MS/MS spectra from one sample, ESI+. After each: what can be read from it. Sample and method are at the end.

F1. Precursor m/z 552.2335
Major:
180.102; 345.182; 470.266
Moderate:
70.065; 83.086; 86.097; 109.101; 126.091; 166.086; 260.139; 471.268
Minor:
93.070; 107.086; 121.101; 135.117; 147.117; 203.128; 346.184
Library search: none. Formula: undetermined. By mass alone: 147.117 C11H15+, 135.117 C10H15+, 121.101 C9H13+, 109.101 C8H13+, 107.086 C8H11+, 93.070 C7H9+, 86.097 C5H12N+, 83.086 C6H11+, 70.065 C4H8N+. Possible markers: 86.097 (leucine or isoleucine immonium), 70.065 (proline immonium). RT 192 s.

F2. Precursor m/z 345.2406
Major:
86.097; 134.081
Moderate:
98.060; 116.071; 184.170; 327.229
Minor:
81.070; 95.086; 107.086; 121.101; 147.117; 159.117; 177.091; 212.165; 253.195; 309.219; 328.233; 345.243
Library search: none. Formula candidates: C17H33N2O5+ (89% of fragment height). The first would be C17H32N2O5 as [M+H]+. If C17H33N2O5+: peaks explained: 327.229 C17H31N2O4+, 309.219 C17H29N2O3+, 212.165 C12H22NO2+, 184.170 C11H22NO+, 177.091 C11H13O2+, 159.117 C12H15+, 147.117 C11H15+, 134.081 C5H12NO3+, 121.101 C9H13+, 116.071 C5H10NO2+, 107.086 C8H11+, 98.060 C5H8NO+, 95.086 C7H11+, 86.097 C5H12N+, 81.070 C6H9+. Precursor loses H2O to 327.229. RT 200 s.

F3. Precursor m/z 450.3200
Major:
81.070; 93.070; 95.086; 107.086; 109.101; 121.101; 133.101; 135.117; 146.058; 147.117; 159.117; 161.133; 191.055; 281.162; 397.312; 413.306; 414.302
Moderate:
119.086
[M+H]+ of C26H43NO5; probably Glycoursodeoxycholic acid, CC(CCC(=O)NCC(=O)O)C1CCC2C3C(O)CC4CC(O)CCC4(C)C3CCC12C or a near isomer. (p = 0.85). RT 236 s.
Fragment ions: 81.070: C6H9+; 93.070: C7H9+; 95.086: C7H11+; 107.086: C8H11+; 109.101: C8H13+; 119.086: C9H11+; 121.101: C9H13+; 133.101: C10H13+; 135.117: C10H15+; 147.117: C11H15+; 159.117: C12H15+; 161.133: C12H17+; 281.162: C15H23NO4+•; 414.302: C26H40NO3+ loss of 2 H2O

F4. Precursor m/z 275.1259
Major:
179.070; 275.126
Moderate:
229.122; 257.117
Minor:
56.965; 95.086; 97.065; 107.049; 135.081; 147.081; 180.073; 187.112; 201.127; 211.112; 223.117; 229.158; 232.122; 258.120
Composition C14H20NaO4+; not identified further. Another ion of the same compound would help confirm this. RT 236 s.

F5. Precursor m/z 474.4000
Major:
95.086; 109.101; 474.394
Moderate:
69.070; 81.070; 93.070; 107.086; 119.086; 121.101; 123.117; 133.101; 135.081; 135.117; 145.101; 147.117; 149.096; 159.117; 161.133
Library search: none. Formula: undetermined. By mass alone: 161.133 C12H17+, 159.117 C12H15+, 147.117 C11H15+, 145.101 C11H13+, 135.117 C10H15+, 133.101 C10H13+, 123.117 C9H15+, 121.101 C9H13+, 119.086 C9H11+, 109.101 C8H13+, 107.086 C8H11+, 95.086 C7H11+, 93.070 C7H9+, 81.070 C6H9+, 69.070 C5H9+. RT 248 s.

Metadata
Sample origin: Rattus norvegicus
MS platform: Q Exactive
Material: feces
Study: ONR RatStudy
